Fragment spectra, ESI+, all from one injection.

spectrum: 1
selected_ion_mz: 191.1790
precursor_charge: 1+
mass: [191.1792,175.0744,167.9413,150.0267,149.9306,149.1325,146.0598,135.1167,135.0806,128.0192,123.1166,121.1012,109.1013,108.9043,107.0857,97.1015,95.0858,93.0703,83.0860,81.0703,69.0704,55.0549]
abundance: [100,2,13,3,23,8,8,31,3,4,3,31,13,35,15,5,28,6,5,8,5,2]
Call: Ion formula probably C14H23+. Confidence 0.81. Observed at 13.9 min.
Peak formulas, by exact mass: m/z 55.0549 C4H7+; m/z 69.0704 C5H9+; m/z 81.0703 C6H9+; m/z 83.0860 C6H11+; m/z 93.0703 C7H9+; m/z 95.0858 C7H11+; m/z 97.1015 C7H13+; m/z 107.0857 C8H11+; m/z 109.1013 C8H13+; m/z 121.1012 C9H13+; m/z 123.1166 C9H15+; m/z 135.1167 C10H15+; m/z 149.1325 C11H17+; m/z 191.1792 C14H23+ (precursor)

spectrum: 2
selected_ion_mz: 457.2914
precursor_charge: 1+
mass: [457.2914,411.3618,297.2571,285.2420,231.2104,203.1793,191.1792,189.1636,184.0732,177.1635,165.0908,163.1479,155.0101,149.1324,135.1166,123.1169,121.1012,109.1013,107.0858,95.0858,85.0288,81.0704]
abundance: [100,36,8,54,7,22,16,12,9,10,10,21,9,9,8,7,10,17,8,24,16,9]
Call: Ion formula probably C26H42NaO5+. This ion alone may not settle the call. Confidence 0.76. Observed at 13.9 min.
Peak formulas, by exact mass: m/z 81.0704 C6H9+; m/z 85.0288 C4H5O2+; m/z 95.0858 C7H11+; m/z 107.0858 C8H11+; m/z 109.1013 C8H13+; m/z 121.1012 C9H13+; m/z 123.1169 C9H15+; m/z 135.1166 C10H15+; m/z 149.1324 C11H17+; m/z 163.1479 C12H19+; m/z 165.0908 C10H13O2+; m/z 177.1635 C13H21+; m/z 184.0732 C9H12O4+•; m/z 189.1636 C14H21+; m/z 191.1792 C14H23+; m/z 203.1793 C15H23+; m/z 231.2104 C17H27+; m/z 285.2420 C17H33O3+; m/z 297.2571 C22H33+; m/z 457.2914 C26H42NaO5+ (precursor)

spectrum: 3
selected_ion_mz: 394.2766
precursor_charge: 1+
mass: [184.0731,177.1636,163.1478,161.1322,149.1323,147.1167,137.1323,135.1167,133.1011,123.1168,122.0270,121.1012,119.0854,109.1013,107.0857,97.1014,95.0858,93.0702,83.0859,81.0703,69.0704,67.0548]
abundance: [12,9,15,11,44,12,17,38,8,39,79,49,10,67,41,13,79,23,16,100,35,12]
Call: [M+H]+ of C23H39NO2S; best candidate, uncertain: S-geranylgeranyl-cysteine, CC(C)=CCCC(C)=CCCC(C)=CCCC(C)=CCSCC(N)C(=O)O. Likely class: Prenol lipids. Confidence 0.59. Observed at 13.9 min.
Peak formulas, by exact mass: m/z 67.0548 C5H7+; m/z 69.0704 C5H9+; m/z 81.0703 C6H9+; m/z 83.0859 C6H11+; m/z 93.0702 C7H9+; m/z 95.0858 C7H11+; m/z 97.1014 C7H13+; m/z 107.0857 C8H11+; m/z 109.1013 C8H13+; m/z 119.0854 C9H11+; m/z 121.1012 C9H13+; m/z 122.0270 C3H8NO2S+; m/z 123.1168 C9H15+; m/z 133.1011 C10H13+; m/z 135.1167 C10H15+; m/z 137.1323 C10H17+; m/z 147.1167 C11H15+; m/z 149.1323 C11H17+; m/z 161.1322 C12H17+; m/z 163.1478 C12H19+; m/z 177.1636 C13H21+
Structure candidates for C23H39NO2S [M+H]+, most likely first: S-geranylgeranyl-cysteine, CC(C)=CCCC(C)=CCCC(C)=CCCC(C)=CCSCC(N)C(=O)O 0.59; CC(C)=CCCC(C)=CCC(C=C(C)CCC=C(C)C)SCC(N)C(=O)O 0.06; CC(C)=CCCC(C)=CCCC(C)=CCCC(C)=CCNC(CS)C(=O)O 0.05; CC(C)=CCCC(C)=CCCC(C)=CCCC(C)=CCOC(=O)C(N)CS 0.03; other 0.27

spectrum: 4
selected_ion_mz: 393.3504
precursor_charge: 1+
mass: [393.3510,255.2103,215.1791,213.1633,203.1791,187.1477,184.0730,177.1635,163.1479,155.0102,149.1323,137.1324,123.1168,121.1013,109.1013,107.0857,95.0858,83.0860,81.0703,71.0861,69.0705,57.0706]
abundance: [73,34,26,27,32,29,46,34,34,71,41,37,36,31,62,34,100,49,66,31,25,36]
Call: Fragments with one fitting formula: 163.1479 C12H19+, 149.1323 C11H17+, 137.1324 C10H17+, 123.1168 C9H15+, 121.1013 C9H13+, 109.1013 C8H13+, 107.0857 C8H11+, 95.0858 C7H11+, 83.0860 C6H11+, 81.0703 C6H9+. Observed at 14.0 min.

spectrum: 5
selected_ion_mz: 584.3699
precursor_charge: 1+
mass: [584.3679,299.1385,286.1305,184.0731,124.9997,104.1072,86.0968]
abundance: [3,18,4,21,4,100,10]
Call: Ion formula probably C31H55NO7P+. Likely class: Glycerophospholipids. Confidence 0.78. Observed at 14.0 min.
Peak formulas, by exact mass: m/z 86.0968 C5H12N+; m/z 104.1072 C5H14NO+; m/z 184.0731 C5H15NO4P+; m/z 584.3679 C31H55NO7P+ (precursor)

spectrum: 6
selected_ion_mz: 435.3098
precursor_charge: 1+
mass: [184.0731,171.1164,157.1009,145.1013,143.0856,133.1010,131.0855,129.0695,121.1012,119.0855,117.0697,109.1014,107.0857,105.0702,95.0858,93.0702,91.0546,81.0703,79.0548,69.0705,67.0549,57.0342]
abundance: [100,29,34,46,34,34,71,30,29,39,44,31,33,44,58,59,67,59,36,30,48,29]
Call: Fragments with one fitting formula: 171.1164 C13H15+, 157.1009 C12H13+, 145.1013 C11H13+, 143.0856 C11H11+, 133.1010 C10H13+, 131.0855 C10H11+, 129.0695 C10H9+, 121.1012 C9H13+, 119.0855 C9H11+, 117.0697 C9H9+, 109.1014 C8H13+, 107.0857 C8H11+, 105.0702 C8H9+, 95.0858 C7H11+, 93.0702 C7H9+, 91.0546 C7H7+, 81.0703 C6H9+. Observed at 13.9 min.

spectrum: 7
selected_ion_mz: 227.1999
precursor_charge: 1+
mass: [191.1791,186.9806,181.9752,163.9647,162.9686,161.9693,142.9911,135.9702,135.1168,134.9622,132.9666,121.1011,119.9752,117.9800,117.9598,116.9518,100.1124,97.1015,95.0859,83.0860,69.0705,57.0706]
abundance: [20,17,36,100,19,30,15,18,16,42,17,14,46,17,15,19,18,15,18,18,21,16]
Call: Ion formula probably C14H27O2+. The call may need more than this one scan. Some main peaks are unassigned, so the spectrum may be mixed. Observed at 13.9 min.

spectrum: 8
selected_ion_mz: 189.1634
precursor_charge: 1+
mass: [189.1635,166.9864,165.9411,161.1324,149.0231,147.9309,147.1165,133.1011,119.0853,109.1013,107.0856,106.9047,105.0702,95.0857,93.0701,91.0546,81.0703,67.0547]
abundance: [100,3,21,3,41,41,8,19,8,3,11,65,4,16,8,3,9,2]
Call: Ion formula probably C14H21+. Some main peaks are unassigned, so the spectrum may be mixed. Observed at 14.0 min.

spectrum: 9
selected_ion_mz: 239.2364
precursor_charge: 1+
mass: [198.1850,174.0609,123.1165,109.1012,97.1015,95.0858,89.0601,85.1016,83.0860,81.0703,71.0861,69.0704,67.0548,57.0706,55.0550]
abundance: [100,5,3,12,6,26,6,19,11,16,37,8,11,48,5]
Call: The ion is C16H31O+. Confidence 1.00. Observed at 14.0 min.
Peak formulas, by exact mass: m/z 55.0550 C4H7+; m/z 57.0706 C4H9+; m/z 67.0548 C5H7+; m/z 69.0704 C5H9+; m/z 71.0861 C5H11+; m/z 81.0703 C6H9+; m/z 83.0860 C6H11+; m/z 85.1016 C6H13+; m/z 95.0858 C7H11+; m/z 97.1015 C7H13+; m/z 109.1012 C8H13+

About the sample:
Sample origin: Mus musculus
Treatment: high-fat diet
Title: The effect of Hyperoside in High-fat Fed mus on Metabolism
